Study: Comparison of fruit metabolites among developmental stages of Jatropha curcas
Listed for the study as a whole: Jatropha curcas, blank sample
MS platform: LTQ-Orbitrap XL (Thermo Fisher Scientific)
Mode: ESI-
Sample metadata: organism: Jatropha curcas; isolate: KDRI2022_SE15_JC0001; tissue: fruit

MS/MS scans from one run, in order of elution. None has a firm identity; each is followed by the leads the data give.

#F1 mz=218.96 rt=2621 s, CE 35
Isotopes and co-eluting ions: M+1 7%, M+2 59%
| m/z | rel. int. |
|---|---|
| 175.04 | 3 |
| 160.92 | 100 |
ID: Ion formula probably C8H5Cl2O3-. A better scan would help confirm this.

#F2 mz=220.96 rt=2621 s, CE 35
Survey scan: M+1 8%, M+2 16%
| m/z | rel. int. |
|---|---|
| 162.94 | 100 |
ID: Ion formula probably C8H5Cl2O3-. The selected precursor is its M+2 isotope peak.

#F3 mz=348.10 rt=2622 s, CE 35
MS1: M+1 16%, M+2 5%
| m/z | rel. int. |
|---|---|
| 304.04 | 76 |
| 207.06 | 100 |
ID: Tentatively Ampicillin, CC1(C)SC2C(NC(=O)C(N)c3ccccc3)C(=O)N2C1C(=O)O or a related isomer (C16H19N3O4S, [M-H]-). A better scan would help confirm this.
Structure candidates for C16H19N3O4S [M-H]-, most likely first: Ampicillin, CC1(C)SC2C(NC(=O)C(N)c3ccccc3)C(=O)N2C1C(=O)O 56%; CC1(C)SC2CN(NC(=O)Cc3ccccc3)C(=O)N2C1C(=O)O 6%; Penicillin T, CC1(C)SC2C(NC(=O)Cc3ccc(N)cc3)C(=O)N2C1C(=O)O 6%; cephradine, CC1=C(C(=O)O)N2C(=O)C(NC(=O)C(N)C3=CCC=CC3)C2SC1 4%; not listed 28%

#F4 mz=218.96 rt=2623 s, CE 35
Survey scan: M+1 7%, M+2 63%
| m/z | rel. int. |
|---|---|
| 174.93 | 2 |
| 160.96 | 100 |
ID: Ion formula C8H5Cl2O3-; adduct and structure open. A better scan would help confirm this.

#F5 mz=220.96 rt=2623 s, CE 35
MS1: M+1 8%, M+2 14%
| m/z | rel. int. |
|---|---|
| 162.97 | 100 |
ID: Ion formula probably C8H5Cl2O3-. The selected precursor is its M+2 isotope peak.

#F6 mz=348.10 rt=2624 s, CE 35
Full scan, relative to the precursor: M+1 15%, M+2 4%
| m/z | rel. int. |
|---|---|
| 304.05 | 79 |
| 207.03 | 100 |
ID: Tentatively Ampicillin, CC1(C)SC2C(NC(=O)C(N)c3ccccc3)C(=O)N2C1C(=O)O or a related isomer (C16H19N3O4S, [M-H]-). A better scan would help confirm this.
Structure candidates for C16H19N3O4S [M-H]-, most likely first: Ampicillin, CC1(C)SC2C(NC(=O)C(N)c3ccccc3)C(=O)N2C1C(=O)O 56%; CC1(C)SC2CN(NC(=O)Cc3ccccc3)C(=O)N2C1C(=O)O 6%; Penicillin T, CC1(C)SC2C(NC(=O)Cc3ccc(N)cc3)C(=O)N2C1C(=O)O 6%; cephradine, CC1=C(C(=O)O)N2C(=O)C(NC(=O)C(N)C3=CCC=CC3)C2SC1 4%; not listed 28%

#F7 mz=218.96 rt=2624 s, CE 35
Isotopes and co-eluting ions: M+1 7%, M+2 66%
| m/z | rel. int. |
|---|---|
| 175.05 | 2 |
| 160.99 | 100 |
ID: Ion formula probably C8H5Cl2O3-. A better scan would help confirm this.

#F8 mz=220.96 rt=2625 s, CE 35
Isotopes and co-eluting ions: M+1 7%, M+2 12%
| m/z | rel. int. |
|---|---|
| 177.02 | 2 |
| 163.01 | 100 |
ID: Ion formula C8H5Cl2O3-; adduct and structure open. The selected precursor is its M+2 isotope peak.

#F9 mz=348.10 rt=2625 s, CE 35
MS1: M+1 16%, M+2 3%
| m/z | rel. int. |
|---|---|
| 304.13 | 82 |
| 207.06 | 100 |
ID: Tentatively Ampicillin, CC1(C)SC2C(NC(=O)C(N)c3ccccc3)C(=O)N2C1C(=O)O or a related isomer (C16H19N3O4S, [M-H]-).
Structure candidates for C16H19N3O4S [M-H]-, most likely first: Ampicillin, CC1(C)SC2C(NC(=O)C(N)c3ccccc3)C(=O)N2C1C(=O)O 60%; CC1(C)SC2CN(NC(=O)Cc3ccccc3)C(=O)N2C1C(=O)O 7%; Penicillin T, CC1(C)SC2C(NC(=O)Cc3ccc(N)cc3)C(=O)N2C1C(=O)O 7%; cephradine, CC1=C(C(=O)O)N2C(=O)C(NC(=O)C(N)C3=CCC=CC3)C2SC1 5%; not listed 21%

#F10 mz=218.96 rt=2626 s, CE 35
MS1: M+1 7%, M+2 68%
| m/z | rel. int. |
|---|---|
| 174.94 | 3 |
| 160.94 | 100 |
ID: Ion formula C8H5Cl2O3-; adduct and structure open. A better scan would help confirm this.

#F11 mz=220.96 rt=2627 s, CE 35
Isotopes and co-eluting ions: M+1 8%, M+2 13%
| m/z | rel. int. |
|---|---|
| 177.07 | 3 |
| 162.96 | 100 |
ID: Ion formula C8H5Cl2O3-; adduct and structure open. The selected precursor is its M+2 isotope peak.

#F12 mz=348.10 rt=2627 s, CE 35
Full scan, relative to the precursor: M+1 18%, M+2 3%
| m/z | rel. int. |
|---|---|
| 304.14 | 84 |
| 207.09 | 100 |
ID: Ion formula probably C16H18N3O4S-. A better scan would help confirm this.

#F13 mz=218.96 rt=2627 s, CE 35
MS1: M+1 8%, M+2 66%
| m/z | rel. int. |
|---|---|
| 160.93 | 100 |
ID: Ion formula C8H5Cl2O3-; adduct and structure open. A better scan would help confirm this.

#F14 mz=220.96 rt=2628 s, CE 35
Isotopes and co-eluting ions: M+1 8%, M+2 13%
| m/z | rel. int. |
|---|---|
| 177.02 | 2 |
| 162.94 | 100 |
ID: Ion formula C8H5Cl2O3-; adduct and structure open. The selected precursor is its M+2 isotope peak.

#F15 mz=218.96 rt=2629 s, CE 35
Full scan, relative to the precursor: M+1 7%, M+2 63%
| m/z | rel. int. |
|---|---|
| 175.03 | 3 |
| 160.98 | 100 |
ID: Ion formula probably C8H5Cl2O3-. A better scan would help confirm this.

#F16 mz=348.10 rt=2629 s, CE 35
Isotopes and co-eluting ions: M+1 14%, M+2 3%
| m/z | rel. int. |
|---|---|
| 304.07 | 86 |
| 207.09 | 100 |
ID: Tentatively Ampicillin, CC1(C)SC2C(NC(=O)C(N)c3ccccc3)C(=O)N2C1C(=O)O or a related isomer (C16H19N3O4S, [M-H]-). A better scan would help confirm this.
Structure candidates for C16H19N3O4S [M-H]-, most likely first: Ampicillin, CC1(C)SC2C(NC(=O)C(N)c3ccccc3)C(=O)N2C1C(=O)O 56%; CC1(C)SC2CN(NC(=O)Cc3ccccc3)C(=O)N2C1C(=O)O 6%; Penicillin T, CC1(C)SC2C(NC(=O)Cc3ccc(N)cc3)C(=O)N2C1C(=O)O 6%; cephradine, CC1=C(C(=O)O)N2C(=O)C(NC(=O)C(N)C3=CCC=CC3)C2SC1 4%; not listed 28%

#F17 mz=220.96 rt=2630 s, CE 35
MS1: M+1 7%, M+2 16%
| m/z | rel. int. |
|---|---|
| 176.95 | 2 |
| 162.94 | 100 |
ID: Ion formula probably C8H5Cl2O3-. The selected precursor is its M+2 isotope peak.

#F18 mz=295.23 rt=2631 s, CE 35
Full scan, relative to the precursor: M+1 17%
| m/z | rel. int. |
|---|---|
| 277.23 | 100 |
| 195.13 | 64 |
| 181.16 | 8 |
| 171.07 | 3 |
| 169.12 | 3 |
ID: Ion formula probably C18H31O3-. A better scan would help confirm this.

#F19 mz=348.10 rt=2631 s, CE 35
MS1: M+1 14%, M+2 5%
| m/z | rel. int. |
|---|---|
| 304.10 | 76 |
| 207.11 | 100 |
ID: Ion formula probably C16H18N3O4S-. A better scan would help confirm this.

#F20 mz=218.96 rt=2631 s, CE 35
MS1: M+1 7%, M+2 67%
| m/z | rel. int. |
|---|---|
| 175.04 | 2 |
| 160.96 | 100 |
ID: Tentatively 2,4-Dichlorophenoxyacetic acid, O=C(O)COc1ccc(Cl)cc1Cl or a related isomer (C8H6Cl2O3, [M-H]-). Class: Benzene and substituted derivatives.
Structure candidates for C8H6Cl2O3 [M-H]-, most likely first: 2,4-Dichlorophenoxyacetic acid, O=C(O)COc1ccc(Cl)cc1Cl 32%; not listed 68%

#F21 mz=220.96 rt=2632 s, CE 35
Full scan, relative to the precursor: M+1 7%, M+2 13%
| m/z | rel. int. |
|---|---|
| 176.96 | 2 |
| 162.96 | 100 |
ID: Ion formula C8H5Cl2O3-; adduct and structure open. The selected precursor is its M+2 isotope peak.

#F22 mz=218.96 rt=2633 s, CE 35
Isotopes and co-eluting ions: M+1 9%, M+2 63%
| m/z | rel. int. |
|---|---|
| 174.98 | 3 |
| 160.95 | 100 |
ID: Ion formula probably C8H5Cl2O3-. A better scan would help confirm this.

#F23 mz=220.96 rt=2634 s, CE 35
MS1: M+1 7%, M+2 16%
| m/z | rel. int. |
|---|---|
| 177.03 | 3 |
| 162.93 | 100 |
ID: Ion formula C8H5Cl2O3-; adduct and structure open. The selected precursor is its M+2 isotope peak.

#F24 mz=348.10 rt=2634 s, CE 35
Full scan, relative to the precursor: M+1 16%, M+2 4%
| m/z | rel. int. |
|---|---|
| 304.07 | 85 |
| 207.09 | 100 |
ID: Ion formula probably C16H18N3O4S-. A better scan would help confirm this.

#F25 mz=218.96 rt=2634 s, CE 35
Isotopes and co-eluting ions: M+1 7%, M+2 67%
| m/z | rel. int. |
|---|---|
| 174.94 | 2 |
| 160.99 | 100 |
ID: Ion formula probably C8H5Cl2O3-. A better scan would help confirm this.

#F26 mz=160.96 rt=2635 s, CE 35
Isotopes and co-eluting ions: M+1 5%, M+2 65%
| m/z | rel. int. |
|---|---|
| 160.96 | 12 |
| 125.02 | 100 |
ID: Ion formula probably C6H3Cl2O-. A better scan would help confirm this.

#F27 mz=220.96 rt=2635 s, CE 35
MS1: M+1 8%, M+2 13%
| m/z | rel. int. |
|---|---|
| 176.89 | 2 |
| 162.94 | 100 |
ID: Tentatively 2,4-Dichlorophenoxyacetic acid, O=C(O)COc1ccc(Cl)cc1Cl (C8H6Cl2O3, [M-H]-). The selected precursor is its M+2 isotope peak.

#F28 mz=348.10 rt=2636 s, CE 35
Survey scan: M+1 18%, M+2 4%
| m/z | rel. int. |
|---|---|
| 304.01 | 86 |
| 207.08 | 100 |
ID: Ion formula probably C16H18N3O4S-. A better scan would help confirm this.

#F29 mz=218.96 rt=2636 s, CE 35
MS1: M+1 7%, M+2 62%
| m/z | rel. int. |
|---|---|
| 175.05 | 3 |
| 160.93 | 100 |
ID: Ion formula probably C8H5Cl2O3-. A better scan would help confirm this.

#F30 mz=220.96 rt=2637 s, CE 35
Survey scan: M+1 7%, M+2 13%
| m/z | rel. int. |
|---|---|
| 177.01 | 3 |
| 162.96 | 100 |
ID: Ion formula C8H5Cl2O3-; adduct and structure open. The selected precursor is its M+2 isotope peak.

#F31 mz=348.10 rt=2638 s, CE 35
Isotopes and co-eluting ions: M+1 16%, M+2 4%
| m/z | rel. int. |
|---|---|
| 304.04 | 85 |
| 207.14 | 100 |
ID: Ion formula probably C16H18N3O4S-. A better scan would help confirm this.

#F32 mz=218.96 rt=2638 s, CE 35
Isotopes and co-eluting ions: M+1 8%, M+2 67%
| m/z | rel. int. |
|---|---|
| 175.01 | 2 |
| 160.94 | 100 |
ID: Ion formula C8H5Cl2O3-; adduct and structure open. A better scan would help confirm this.

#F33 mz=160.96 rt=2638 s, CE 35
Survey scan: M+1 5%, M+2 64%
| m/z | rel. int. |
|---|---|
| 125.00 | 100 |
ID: Ion formula probably C6H3Cl2O-. A better scan would help confirm this.

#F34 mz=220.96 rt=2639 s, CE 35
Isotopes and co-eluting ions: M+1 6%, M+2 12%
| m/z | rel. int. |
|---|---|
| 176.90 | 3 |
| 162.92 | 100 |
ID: Reads as inorganic or metal-containing ion. A better scan would help confirm this.
